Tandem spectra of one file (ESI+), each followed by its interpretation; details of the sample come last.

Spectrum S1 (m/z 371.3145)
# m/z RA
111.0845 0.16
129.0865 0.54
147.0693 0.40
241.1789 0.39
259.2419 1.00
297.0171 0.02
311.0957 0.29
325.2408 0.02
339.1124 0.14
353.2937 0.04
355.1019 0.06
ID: Best ion formula, uncertain: C22H43O4+. This scan alone may not settle the call. Some main peaks are unassigned, so the spectrum may be mixed. Eluted at 710 s.

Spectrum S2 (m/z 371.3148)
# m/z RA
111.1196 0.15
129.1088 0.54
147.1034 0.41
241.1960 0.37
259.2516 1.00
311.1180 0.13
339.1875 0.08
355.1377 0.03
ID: Best ion formula, uncertain: C22H43O4+. This scan alone may not settle the call. Some main peaks are unassigned, so the spectrum may be mixed. Eluted at 702 s.

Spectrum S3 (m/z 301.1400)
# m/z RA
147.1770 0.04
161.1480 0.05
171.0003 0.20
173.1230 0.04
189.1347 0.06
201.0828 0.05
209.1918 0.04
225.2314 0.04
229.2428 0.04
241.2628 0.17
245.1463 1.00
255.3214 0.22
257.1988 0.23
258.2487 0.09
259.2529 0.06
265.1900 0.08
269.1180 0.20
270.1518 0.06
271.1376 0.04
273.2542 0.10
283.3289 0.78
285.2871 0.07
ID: Best ion formula, uncertain: C16H22NaO4+. This ion alone may not settle the call. Some main peaks are unassigned, so the spectrum may be mixed. Eluted at 712 s.

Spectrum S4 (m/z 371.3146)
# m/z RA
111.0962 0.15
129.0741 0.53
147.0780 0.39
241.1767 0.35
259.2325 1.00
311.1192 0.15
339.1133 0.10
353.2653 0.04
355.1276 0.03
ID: Best ion formula, uncertain: C22H43O4+. This scan alone may not settle the call. Some main peaks are unassigned, so the spectrum may be mixed. Eluted at 704 s.

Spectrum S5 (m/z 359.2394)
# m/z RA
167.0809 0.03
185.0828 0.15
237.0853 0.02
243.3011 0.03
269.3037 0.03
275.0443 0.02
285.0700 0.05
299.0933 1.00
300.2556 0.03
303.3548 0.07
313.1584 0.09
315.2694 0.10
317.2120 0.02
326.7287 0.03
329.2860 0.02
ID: Reads as siloxane background ion. This scan alone may not settle the call. Eluted at 710 s.

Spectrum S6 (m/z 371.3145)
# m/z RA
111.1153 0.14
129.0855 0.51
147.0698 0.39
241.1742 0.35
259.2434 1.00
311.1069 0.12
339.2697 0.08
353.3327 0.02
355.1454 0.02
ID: Best ion formula, uncertain: C22H43O4+. This scan alone may not settle the call. Some main peaks are unassigned, so the spectrum may be mixed. Eluted at 700 s.

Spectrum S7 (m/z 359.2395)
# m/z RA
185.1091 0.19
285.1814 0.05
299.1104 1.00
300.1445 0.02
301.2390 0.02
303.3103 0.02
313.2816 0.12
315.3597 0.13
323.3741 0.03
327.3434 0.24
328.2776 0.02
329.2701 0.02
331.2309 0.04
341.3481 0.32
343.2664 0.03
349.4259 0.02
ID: Reads as siloxane background ion. This scan alone may not settle the call. Eluted at 711 s.

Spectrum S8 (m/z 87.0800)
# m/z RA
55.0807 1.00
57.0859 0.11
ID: The ion is C5H11O+. This scan alone may not settle the call. Some main peaks are unassigned, so the spectrum may be mixed. Eluted at 711 s.

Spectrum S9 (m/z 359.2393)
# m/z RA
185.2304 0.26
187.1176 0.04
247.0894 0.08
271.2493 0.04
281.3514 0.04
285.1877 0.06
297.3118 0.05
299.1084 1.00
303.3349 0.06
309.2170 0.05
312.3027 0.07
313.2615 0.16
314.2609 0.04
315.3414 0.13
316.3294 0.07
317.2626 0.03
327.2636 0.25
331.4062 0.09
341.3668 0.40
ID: Reads as siloxane background ion. This scan alone may not settle the call. Eluted at 707 s.

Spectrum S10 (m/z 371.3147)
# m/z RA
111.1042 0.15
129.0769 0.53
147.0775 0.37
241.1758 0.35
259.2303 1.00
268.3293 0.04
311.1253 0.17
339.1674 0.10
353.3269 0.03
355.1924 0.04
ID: Best ion formula, uncertain: C22H43O4+. This scan alone may not settle the call. Some main peaks are unassigned, so the spectrum may be mixed. Eluted at 705 s.

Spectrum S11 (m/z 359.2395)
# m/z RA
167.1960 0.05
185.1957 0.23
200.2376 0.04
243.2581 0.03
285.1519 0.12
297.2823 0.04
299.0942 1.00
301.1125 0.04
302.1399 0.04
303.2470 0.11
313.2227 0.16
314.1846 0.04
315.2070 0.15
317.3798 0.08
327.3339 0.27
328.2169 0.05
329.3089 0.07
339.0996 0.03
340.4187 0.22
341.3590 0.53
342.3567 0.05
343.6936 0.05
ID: Reads as siloxane background ion. This scan alone may not settle the call. Eluted at 705 s.

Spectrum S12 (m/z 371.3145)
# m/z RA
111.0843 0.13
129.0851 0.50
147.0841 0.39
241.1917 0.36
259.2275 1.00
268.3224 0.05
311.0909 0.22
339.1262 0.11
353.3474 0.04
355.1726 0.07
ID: Best ion formula, uncertain: C22H43O4+. This scan alone may not settle the call. Some main peaks are unassigned, so the spectrum may be mixed. Eluted at 708 s.

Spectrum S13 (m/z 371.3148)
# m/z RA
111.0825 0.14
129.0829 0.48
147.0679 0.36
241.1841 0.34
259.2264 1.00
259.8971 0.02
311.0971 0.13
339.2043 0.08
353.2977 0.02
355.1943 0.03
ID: Best ion formula, uncertain: C22H43O4+. This scan alone may not settle the call. Some main peaks are unassigned, so the spectrum may be mixed. Eluted at 703 s.

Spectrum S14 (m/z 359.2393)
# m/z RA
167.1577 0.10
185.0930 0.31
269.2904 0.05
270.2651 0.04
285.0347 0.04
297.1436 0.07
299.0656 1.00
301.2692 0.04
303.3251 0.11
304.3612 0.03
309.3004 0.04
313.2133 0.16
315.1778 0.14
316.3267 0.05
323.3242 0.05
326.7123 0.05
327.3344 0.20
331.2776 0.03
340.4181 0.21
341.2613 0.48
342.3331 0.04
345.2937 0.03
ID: Reads as siloxane background ion. This scan alone may not settle the call. Eluted at 706 s.

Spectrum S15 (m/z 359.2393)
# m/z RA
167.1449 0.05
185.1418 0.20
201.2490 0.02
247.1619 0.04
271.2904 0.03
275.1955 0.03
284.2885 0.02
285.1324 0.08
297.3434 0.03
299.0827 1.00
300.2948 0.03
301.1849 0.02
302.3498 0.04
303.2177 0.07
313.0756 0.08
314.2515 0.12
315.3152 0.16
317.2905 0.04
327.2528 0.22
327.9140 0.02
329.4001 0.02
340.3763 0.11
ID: Reads as siloxane background ion. This scan alone may not settle the call. Eluted at 708 s.

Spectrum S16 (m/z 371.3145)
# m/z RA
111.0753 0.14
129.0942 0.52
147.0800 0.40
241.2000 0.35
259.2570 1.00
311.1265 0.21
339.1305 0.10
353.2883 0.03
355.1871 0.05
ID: Best ion formula, uncertain: C22H43O4+. This scan alone may not settle the call. Some main peaks are unassigned, so the spectrum may be mixed. Eluted at 707 s.

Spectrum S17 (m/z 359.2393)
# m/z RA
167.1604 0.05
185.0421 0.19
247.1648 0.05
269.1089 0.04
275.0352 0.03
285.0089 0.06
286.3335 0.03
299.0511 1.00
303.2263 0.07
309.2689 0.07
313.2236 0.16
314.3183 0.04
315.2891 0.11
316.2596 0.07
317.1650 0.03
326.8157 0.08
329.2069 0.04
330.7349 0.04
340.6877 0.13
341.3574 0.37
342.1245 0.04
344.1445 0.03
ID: Reads as siloxane background ion. This scan alone may not settle the call. Eluted at 709 s.

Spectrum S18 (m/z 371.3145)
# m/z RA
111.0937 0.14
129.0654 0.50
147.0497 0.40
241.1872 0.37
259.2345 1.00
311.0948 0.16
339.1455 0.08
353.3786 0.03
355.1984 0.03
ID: Best ion formula, uncertain: C22H43O4+. This scan alone may not settle the call. Some main peaks are unassigned, so the spectrum may be mixed. Eluted at 704 s.

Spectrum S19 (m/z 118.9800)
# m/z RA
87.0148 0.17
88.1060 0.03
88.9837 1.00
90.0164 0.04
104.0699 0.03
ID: Reads as inorganic or metal-containing ion. This scan alone may not settle the call. Eluted at 701 s.

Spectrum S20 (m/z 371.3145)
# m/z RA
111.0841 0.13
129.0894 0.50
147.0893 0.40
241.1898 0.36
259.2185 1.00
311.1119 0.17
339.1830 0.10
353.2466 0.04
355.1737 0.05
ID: Best ion formula, uncertain: C22H43O4+. This scan alone may not settle the call. Some main peaks are unassigned, so the spectrum may be mixed. Eluted at 706 s.

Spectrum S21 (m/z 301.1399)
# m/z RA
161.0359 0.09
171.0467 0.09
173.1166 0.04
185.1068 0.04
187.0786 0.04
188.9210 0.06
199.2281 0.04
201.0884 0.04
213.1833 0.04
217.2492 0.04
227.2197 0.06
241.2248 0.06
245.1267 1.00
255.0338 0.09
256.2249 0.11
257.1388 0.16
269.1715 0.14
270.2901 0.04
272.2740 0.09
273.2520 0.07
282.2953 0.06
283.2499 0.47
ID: Best ion formula, uncertain: C16H22NaO4+. This ion alone may not settle the call. Some main peaks are unassigned, so the spectrum may be mixed. Eluted at 711 s.

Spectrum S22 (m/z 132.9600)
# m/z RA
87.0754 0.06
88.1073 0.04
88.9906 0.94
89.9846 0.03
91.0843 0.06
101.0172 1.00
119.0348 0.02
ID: Reads as inorganic or metal-containing ion. This scan alone may not settle the call. Eluted at 700 s.

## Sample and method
Species: Homo sapiens
Instrument: LTQ Orbitrap Velos (Thermo Scientific)
Sample metadata: material: maternal plasma
Dataset: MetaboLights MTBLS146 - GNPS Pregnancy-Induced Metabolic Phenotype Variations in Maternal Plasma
